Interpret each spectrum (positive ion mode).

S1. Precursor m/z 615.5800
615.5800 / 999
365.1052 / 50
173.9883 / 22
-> Ion formula C38H76N2NaO2+; adduct and structure open. This ion alone may not settle the call. RT 709 s.

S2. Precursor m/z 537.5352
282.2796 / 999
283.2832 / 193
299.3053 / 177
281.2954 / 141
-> [M+H]+ of C34H68N2O2; a weak lead is N-[2-(hexadecanoylamino)ethyl]hexadecanamide, CCCCCCCCCCCCCCCC(=O)NCCNC(=O)CCCCCCCCCCCCCCC or something close to it. Likely class: Fatty Acyls. A better scan would help confirm this. RT 716 s.
Structure candidates for C34H68N2O2 [M+H]+, most likely first: N-[2-(hexadecanoylamino)ethyl]hexadecanamide, CCCCCCCCCCCCCCCC(=O)NCCNC(=O)CCCCCCCCCCCCCCC, p=0.66; not listed, p=0.34

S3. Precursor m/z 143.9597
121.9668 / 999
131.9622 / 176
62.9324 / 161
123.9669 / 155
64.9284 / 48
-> Reads as inorganic or metal-containing ion. RT 728 s.

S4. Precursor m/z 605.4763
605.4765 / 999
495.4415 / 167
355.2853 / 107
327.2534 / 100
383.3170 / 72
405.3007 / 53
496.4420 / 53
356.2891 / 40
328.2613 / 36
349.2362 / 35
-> Ion formula probably C35H66NaO6+. RT 744 s.

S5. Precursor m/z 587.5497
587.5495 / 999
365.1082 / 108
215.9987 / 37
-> Ion formula C36H72N2NaO2+; adduct and structure open. This ion alone may not settle the call. RT 780 s.

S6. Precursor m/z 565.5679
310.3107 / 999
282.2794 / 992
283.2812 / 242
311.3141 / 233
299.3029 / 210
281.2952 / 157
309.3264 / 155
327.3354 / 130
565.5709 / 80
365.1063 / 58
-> Ion formula C36H73N2O2+; adduct and structure open. RT 784 s.

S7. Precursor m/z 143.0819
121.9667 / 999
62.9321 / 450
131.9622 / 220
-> Ion formula probably C6H11N2O2+. Some main peaks are unassigned, so the spectrum may be mixed. RT 787 s.

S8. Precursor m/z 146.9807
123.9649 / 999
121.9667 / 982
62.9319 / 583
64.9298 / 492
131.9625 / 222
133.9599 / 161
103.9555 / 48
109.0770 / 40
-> Reads as inorganic or metal-containing ion. RT 788 s.

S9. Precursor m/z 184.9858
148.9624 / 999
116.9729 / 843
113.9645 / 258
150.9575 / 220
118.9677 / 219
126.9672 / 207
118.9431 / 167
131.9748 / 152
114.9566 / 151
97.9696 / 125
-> Reads as inorganic or metal-containing ion. RT 795 s.

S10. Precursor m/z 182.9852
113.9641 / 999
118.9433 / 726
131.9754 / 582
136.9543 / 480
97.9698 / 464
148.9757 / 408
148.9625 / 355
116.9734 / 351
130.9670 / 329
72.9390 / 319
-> Reads as inorganic or metal-containing ion. RT 801 s.

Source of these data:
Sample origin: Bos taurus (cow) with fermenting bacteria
Mass spectrometer: maXis
Material: milk with yogurt culture
Brand: homemade (Horizon milk+Kroger yogurt)
Method: C18 reverse phase, positive ESI, maXis Impact
Extract: ethanol-water (19:1)
Study: Sytem wide MS class 2018 Food group 4 milk yogurt
